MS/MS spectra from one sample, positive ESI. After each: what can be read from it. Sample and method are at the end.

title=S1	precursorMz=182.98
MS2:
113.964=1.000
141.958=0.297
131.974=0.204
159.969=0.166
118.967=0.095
Likely inorganic or metal-containing ion. tR 8.0 min.

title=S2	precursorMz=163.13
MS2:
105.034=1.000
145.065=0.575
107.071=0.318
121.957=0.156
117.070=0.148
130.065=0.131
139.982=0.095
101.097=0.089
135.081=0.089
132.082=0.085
No confident formula. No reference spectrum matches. tR 7.7 min.

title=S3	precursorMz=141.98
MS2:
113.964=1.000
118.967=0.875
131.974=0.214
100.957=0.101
Likely inorganic or metal-containing ion. tR 8.1 min.

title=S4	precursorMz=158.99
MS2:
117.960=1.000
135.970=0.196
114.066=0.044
Likely inorganic or metal-containing ion. This scan alone may not settle the call. tR 8.1 min.

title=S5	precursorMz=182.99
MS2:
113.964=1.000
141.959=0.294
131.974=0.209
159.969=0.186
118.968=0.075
Likely inorganic or metal-containing ion. tR 7.7 min.

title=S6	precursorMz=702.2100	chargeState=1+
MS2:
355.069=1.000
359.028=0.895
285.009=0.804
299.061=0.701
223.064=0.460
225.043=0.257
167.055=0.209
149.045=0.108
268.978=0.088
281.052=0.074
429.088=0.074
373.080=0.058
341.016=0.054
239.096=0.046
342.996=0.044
Likely siloxane background ion. tR 7.9 min.

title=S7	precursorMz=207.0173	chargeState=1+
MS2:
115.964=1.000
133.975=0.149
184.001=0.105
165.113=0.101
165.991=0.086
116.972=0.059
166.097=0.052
Likely inorganic or metal-containing ion. This scan alone may not settle the call. tR 8.0 min.

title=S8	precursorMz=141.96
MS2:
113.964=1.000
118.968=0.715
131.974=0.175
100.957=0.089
Likely inorganic or metal-containing ion. tR 8.1 min.

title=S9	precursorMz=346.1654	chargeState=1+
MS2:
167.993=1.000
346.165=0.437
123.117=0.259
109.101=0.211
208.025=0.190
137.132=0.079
Small ions: 137.132 C10H17+, 123.117 C9H15+, 109.101 C8H13+. No confident formula. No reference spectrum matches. tR 7.7 min.

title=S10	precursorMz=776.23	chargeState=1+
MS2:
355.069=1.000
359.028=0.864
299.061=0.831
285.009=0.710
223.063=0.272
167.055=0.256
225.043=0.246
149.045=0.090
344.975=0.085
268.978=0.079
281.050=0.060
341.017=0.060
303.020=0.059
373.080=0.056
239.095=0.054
Likely siloxane background ion. tR 8.2 min.

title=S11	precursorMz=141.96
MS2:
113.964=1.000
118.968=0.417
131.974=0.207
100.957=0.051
Likely inorganic or metal-containing ion. tR 7.7 min.

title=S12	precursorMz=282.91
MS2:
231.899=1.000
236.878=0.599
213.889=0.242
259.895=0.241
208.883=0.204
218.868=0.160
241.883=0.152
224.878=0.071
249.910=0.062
Likely inorganic or metal-containing ion. tR 7.8 min.

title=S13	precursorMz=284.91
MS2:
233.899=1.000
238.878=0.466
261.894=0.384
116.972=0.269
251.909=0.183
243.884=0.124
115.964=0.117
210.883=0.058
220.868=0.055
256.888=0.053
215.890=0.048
Likely inorganic or metal-containing ion. tR 8.0 min.

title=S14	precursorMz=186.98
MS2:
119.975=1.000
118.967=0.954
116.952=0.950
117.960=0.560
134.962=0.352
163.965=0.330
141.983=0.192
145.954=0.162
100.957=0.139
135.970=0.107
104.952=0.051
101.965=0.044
Likely inorganic or metal-containing ion. tR 8.2 min.

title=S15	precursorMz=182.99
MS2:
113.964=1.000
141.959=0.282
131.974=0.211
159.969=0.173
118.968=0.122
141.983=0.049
Likely inorganic or metal-containing ion. tR 8.1 min.

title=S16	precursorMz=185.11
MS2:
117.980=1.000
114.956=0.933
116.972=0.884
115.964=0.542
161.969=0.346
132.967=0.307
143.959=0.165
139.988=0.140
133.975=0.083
Likely inorganic or metal-containing ion. tR 8.1 min.

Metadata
Mass spectrometer: qExactive
Study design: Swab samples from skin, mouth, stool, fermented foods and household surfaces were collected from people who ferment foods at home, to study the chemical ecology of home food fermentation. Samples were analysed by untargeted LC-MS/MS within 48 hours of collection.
Run details: run type: blank; method: C18 reversed phase, positive mode, QExactive, data-dependent MS/MS
Project: Fermentation Festival Samples GNPS
MassIVE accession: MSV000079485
